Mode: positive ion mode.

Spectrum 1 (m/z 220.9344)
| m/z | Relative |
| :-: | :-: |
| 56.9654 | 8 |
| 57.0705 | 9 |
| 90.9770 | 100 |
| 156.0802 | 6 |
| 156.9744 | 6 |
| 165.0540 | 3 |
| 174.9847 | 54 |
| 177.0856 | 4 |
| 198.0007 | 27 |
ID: Likely inorganic or metal-containing ion. Confidence 0.80. RT = 365 s

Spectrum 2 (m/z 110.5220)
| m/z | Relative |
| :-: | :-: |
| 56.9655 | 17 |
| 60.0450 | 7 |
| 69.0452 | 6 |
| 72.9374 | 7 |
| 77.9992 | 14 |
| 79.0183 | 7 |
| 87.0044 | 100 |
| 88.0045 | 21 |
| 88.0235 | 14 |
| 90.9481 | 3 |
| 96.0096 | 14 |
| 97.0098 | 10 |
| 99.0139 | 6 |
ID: No confident match or formula. RT = 365 s

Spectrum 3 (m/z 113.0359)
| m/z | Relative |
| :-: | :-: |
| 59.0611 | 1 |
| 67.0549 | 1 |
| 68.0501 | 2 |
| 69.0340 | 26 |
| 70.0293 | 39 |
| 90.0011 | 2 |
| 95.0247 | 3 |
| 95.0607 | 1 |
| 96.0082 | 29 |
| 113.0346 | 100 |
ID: Tentatively Uracil, O=c1cc[nH]c(=O)[nH]1 (C4H4N2O2, [M+H]+). Confidence 0.52. RT = 366 s.
Annotated peaks: m/z 70.0293 C3H4NO+ (HNCO lost); m/z 95.0247 C4H3N2O+ (H2O lost); m/z 96.0082 C4H2NO2+ (NH3 lost); m/z 113.0346 precursor
Chance of each structure for C4H4N2O2 [M+H]+: Uracil, O=c1cc[nH]c(=O)[nH]1, p=0.52; something else, p=0.48

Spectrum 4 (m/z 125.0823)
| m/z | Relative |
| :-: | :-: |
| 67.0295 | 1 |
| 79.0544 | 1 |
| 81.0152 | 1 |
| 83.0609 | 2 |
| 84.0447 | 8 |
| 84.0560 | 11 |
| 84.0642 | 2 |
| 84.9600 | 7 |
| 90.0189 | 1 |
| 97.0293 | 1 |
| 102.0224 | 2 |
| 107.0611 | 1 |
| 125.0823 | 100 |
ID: By mass alone: 84.0447 C4H6NO+, 83.0609 C4H7N2+, 79.0544 C6H7+, 67.0295 C3H3N2+. RT = 367 s

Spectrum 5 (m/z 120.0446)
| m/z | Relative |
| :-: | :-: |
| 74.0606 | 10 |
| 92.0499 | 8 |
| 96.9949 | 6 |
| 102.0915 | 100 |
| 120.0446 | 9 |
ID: Tentative composition C7H6NO+. This spectrum alone may not be enough to confirm it. RT = 367 s

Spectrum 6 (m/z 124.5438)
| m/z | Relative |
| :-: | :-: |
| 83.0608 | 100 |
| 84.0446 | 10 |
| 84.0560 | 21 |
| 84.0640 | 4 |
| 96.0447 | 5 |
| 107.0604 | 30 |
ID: No annotation. RT = 368 s

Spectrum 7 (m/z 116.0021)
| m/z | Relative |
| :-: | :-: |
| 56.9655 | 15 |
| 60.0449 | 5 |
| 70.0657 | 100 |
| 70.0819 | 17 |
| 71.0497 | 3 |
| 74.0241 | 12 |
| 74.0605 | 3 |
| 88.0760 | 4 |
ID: No confident match or formula. RT = 368 s

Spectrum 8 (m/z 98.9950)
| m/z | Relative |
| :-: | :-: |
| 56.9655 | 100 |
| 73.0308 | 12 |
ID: Likely inorganic or metal-containing ion. Confidence 0.80. RT = 369 s

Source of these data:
Acquired on: Q Exactive Plus
Sample: method: C18 reverse phase, positive mode, Q Exactive Plus; extract: methanol/dichloromethane/ethyl acetate/acetonitrile 1:1:1:1; state: TN; setting: city: Knoxville; material: backyard soil
Project: Universtiy of Oklahoma USA soils 2019
